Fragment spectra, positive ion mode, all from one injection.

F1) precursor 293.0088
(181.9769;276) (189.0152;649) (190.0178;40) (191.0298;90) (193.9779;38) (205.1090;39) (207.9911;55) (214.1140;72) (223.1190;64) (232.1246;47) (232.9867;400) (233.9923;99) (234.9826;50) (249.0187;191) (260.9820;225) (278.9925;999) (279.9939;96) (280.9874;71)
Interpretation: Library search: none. Formula: undetermined. Mass differences fit CH4O to 260.9820, CO2 to 249.0187, C2H4O2 to 232.9867. RT = 4.9 min

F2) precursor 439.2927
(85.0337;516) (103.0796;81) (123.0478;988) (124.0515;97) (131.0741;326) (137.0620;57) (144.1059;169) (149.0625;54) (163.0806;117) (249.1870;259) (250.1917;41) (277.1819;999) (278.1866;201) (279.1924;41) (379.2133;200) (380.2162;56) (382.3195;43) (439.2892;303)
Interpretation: Best ion formula, uncertain: C21H43O9+. Another ion of the same compound would help confirm this. Some main peaks are unassigned, so the spectrum may be mixed. RT = 4.8 min

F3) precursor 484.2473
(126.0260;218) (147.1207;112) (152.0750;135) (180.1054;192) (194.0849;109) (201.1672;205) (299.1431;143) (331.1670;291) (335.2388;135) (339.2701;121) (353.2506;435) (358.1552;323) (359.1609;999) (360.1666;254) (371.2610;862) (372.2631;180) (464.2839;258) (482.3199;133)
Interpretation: Best ion formula, uncertain: C26H34N3O6+. A better scan would help confirm this. RT = 4.7 min

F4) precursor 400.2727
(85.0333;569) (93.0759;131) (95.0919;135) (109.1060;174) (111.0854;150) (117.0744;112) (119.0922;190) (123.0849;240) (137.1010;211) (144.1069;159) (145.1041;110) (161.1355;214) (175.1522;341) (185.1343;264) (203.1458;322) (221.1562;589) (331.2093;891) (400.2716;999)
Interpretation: The ion is C21H38NO6+. RT = 4.7 min

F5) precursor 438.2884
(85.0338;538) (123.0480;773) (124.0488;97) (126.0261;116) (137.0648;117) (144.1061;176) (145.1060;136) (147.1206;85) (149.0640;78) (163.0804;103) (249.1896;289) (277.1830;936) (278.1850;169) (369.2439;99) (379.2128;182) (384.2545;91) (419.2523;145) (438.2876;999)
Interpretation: Best ion formula, uncertain: C24H40NO6+. A better scan would help confirm this. Some main peaks are unassigned, so the spectrum may be mixed. RT = 4.8 min

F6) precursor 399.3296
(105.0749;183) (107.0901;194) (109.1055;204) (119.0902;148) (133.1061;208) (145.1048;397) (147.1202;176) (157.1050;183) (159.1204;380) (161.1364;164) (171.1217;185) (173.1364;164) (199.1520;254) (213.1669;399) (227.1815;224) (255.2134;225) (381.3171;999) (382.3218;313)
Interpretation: The ion is C27H43O2+. A better scan would help confirm this. Some main peaks are unassigned, so the spectrum may be mixed. RT = 5.0 min

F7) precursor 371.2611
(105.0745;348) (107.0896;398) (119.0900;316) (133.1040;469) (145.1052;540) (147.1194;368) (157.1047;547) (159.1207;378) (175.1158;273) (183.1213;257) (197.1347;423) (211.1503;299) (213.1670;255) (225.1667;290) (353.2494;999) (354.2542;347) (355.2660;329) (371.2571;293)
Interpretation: The ion is C24H35O3+. A better scan would help confirm this. Some main peaks are unassigned, so the spectrum may be mixed. RT = 4.5 min

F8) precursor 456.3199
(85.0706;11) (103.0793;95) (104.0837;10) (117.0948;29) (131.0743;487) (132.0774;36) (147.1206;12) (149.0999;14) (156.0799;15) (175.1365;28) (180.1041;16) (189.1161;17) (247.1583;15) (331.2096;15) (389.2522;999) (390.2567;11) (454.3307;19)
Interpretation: Best ion formula, uncertain: C21H46NO9+. A better scan would help confirm this. RT = 4.8 min

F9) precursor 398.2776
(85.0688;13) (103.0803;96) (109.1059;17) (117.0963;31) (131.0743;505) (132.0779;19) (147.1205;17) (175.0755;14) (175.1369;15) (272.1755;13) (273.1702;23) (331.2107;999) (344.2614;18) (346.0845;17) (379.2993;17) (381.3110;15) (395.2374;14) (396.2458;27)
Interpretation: Best ion formula, uncertain: C18H40NO8+. Another ion of the same compound would help confirm this. RT = 4.5 min

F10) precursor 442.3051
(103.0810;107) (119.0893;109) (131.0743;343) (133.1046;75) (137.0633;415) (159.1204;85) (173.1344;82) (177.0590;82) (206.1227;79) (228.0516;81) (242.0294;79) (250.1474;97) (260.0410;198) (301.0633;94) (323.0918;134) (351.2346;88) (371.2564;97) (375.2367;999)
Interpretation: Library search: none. Formula: undetermined. RT = 4.6 min

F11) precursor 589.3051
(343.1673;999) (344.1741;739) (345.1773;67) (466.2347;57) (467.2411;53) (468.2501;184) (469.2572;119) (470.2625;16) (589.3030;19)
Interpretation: [M+H]+ of C33H40N4O6; best candidate, uncertain: C=CC1=C(C)C(CC2=NC(=Cc3[nH]c(CC4NC(=O)C(C)=C4CC)c(C)c3CCC(=O)O)C(CCC(=O)O)=C2C)NC1=O. RT = 4.4 min.
Candidates for C33H40N4O6 [M+H]+, with the chance of each: C=CC1=C(C)C(CC2=NC(=Cc3[nH]c(CC4NC(=O)C(C)=C4CC)c(C)c3CCC(=O)O)C(CCC(=O)O)=C2C)NC1=O 0.55; not listed 0.45
Assigned peaks: m/z 343.1673 C19H23N2O4+; m/z 344.1741 C19H24N2O4+•; m/z 589.3030 precursor

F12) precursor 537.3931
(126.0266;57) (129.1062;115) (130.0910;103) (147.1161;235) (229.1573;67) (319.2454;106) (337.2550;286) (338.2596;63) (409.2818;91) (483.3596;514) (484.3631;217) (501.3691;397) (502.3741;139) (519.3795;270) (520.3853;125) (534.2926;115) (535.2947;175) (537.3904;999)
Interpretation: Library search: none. Formula: undetermined. Mass differences fit 3 H2O to 483.3596. RT = 4.6 min

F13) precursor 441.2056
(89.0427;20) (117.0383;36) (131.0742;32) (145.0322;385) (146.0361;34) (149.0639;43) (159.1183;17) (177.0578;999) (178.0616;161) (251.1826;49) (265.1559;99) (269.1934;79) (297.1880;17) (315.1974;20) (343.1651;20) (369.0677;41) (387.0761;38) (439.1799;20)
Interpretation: [M+H]+ of C24H28N2O6, probably Diferuloyl putrescine, COc1cc(C=CC(=O)NCCCCNC(=O)C=Cc2ccc(O)c(OC)c2)ccc1O. Likely class: Cinnamic acids and derivatives. A better scan would help confirm this. RT = 4.4 min.
Candidates for C24H28N2O6 [M+H]+, with the chance of each: Diferuloyl putrescine, COc1cc(C=CC(=O)NCCCCNC(=O)C=Cc2ccc(O)c(OC)c2)ccc1O 0.78; not listed 0.22
Assigned peaks: m/z 177.0578 C13H7N+•; m/z 251.1826 C19H23+ (C5H6N2O6 lost); m/z 265.1559 C14H21N2O3+ from *NCCCCNC(=O)C=Cc1ccc(O)c(OC)c1; m/z 269.1934 C19H25O+ (C5H4N2O5 lost)

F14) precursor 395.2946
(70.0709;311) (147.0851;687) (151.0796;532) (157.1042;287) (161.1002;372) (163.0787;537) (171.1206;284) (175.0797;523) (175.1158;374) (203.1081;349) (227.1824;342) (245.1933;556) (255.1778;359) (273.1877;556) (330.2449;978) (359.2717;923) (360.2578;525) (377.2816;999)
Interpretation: Best ion formula, uncertain: C22H39N2O4+. A better scan would help confirm this. Some main peaks are unassigned, so the spectrum may be mixed. RT = 5.0 min

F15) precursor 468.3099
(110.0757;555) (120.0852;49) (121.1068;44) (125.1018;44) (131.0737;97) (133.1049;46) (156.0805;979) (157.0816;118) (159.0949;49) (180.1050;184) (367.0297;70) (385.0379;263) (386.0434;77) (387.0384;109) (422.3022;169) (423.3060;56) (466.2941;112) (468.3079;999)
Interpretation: The ion is C24H42N3O6+. A better scan would help confirm this. RT = 4.4 min

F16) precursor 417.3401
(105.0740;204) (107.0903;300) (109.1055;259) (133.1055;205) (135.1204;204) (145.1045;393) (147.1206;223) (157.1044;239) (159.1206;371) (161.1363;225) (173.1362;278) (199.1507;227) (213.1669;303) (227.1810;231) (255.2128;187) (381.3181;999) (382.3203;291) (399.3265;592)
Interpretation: The ion is C27H45O3+. A better scan would help confirm this. Some main peaks are unassigned, so the spectrum may be mixed. RT = 5.0 min

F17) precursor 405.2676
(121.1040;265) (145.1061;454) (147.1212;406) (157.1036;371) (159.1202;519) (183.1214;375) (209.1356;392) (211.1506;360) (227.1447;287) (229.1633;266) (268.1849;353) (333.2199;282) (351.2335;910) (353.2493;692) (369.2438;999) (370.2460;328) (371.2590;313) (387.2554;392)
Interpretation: The ion is C24H37O5+. A better scan would help confirm this. RT = 5.0 min

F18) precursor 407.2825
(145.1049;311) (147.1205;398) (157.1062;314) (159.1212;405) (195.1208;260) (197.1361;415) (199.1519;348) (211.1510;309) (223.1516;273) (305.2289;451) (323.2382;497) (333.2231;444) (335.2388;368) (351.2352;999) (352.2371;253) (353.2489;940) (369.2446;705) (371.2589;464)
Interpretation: The ion is C24H39O5+. RT = 4.9 min

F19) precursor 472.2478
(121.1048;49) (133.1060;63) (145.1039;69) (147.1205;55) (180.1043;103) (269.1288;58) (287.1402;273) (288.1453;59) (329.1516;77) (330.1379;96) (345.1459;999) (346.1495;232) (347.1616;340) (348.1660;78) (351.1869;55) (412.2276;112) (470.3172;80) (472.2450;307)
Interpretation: C25H34N3O6+; most likely C25H33N3O6 as [M+H]+. No structure assigned. A better scan would help confirm this. RT = 4.6 min.
Assigned peaks: m/z 180.1043 C10H14NO2+; m/z 287.1402 C16H19N2O3+ (C9H15NO3 lost); m/z 329.1516 C18H21N2O4+ (C7H13NO2 lost); m/z 330.1379 C18H20NO5+ (C7H14N2O lost); m/z 345.1459 C18H21N2O5+ (C7H13NO lost); m/z 347.1616 C18H23N2O5+ (C7H11NO lost); m/z 412.2276 C23H30N3O4+ (C2H4O2 lost); m/z 472.2450 precursor

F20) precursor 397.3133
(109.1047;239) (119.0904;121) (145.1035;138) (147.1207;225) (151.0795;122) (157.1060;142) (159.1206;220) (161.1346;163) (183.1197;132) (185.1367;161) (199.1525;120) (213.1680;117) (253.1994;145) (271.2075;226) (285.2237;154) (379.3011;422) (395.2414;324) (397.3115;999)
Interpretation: The ion is C27H41O2+. Some main peaks are unassigned, so the spectrum may be mixed. RT = 4.9 min

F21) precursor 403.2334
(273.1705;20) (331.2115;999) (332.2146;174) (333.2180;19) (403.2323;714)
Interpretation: C18H36NaO8+; most likely C18H36O8 as [M+Na]+. No structure assigned. RT = 4.5 min.
Candidates for C18H36O8 [M+Na]+, with the chance of each: CC(O)COC(C)COC(C)COC(C)COC(C)COCCC(=O)O 0.30; CCC(C)COCCOCCOCCOCCOCCOCCC(=O)O 0.12; CC(O)COC(C)COC(C)COC(C)COC(C)COC(C)C(=O)O (in silico) 0.03; not listed 0.55
Assigned peaks: m/z 331.2115 C15H32NaO6+ (C3H4O2 lost); m/z 403.2323 precursor

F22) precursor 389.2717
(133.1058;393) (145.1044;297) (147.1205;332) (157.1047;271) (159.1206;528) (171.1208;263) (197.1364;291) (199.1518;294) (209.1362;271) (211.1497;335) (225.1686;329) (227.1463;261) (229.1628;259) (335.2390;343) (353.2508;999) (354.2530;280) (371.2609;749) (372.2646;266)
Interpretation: The ion is C24H37O4+. Some main peaks are unassigned, so the spectrum may be mixed. RT = 4.8 min

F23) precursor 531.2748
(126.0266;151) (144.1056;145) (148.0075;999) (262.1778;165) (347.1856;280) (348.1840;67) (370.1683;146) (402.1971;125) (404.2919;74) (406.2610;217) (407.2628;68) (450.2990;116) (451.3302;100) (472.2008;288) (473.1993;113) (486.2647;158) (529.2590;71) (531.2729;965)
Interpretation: C23H44N2NaO8S+; most likely C23H44N2O8S as [M+Na]+. No structure assigned. RT = 4.4 min.
Candidates for C23H44N2O8S [M+Na]+, with the chance of each: C[N+](C)(C)CC(CC(=O)[O-])OC(=O)CCCCCCCCCCCCC(=O)NCCS(=O)(=O)O (in silico) 0.20; not listed 0.80
Assigned peaks: m/z 126.0266 C5H6N2S+•; m/z 148.0075 C4H6NO3S+; m/z 262.1778 C17H26S+•; m/z 348.1840 C14H31NNaO5S+ (C9H13NO3 lost); m/z 370.1683 C16H29NNaO5S+ (C7H15NO3 lost); m/z 406.2610 C21H37NNaO5+ (C2H7NO3S lost); m/z 472.2008 C20H35NNaO8S+ (C3H9N lost); m/z 473.1993 C19H34N2NaO8S+ (C4H10 lost); m/z 531.2729 precursor

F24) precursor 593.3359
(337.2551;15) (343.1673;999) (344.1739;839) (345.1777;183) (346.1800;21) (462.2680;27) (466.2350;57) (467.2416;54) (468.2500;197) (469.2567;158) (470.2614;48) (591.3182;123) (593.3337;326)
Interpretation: C33H45N4O6+; most likely C33H44N4O6 as [M+H]+. No structure assigned. RT = 4.4 min.
Candidates for C33H44N4O6 [M+H]+, with the chance of each: CCC1=C(C)C(=O)NC1CC1=NC(=Cc2[nH]c(CC3NC(=O)C(CC)C3C)c(C)c2CCC(=O)O)C(CCC(=O)O)=C1C (in silico) 0.12; CCC=C(C)C(Cc1[nH]c(C=C2N=C(CC3NC(=O)C(C)=C3CC)C(C)=C2CCC(=O)O)c(CCC(=O)O)c1C)NC=O 0.04; not listed 0.84
Assigned peaks: m/z 343.1673 C19H23N2O4+; m/z 344.1739 C19H24N2O4+•; m/z 466.2350 C26H32N3O5+ (C7H13NO lost); m/z 593.3337 precursor

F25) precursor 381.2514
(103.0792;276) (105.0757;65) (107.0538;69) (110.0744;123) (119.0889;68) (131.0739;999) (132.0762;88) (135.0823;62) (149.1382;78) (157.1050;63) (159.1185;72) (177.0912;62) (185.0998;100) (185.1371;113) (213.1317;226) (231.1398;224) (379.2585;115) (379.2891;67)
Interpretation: Best ion formula, uncertain: C18H37O8+. Another ion of the same compound would help confirm this. Some main peaks are unassigned, so the spectrum may be mixed. RT = 4.5 min

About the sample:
Organism: Mus musculus
MS platform: impact
Infection phase: post
Material: feces
Extract: 50% methanol
Method: LC-MS C18 positive ESI, maXis Impact
Latitude and longitude as deposited: 32.84 N, 117.26 W
Time: day 21 post-infection
Treatment: Trypanosoma cruzi infection (CL+Luc)
Health: Chagas disease (infected)
Tags: Chagas, fecal, Trypanosoma cruzi
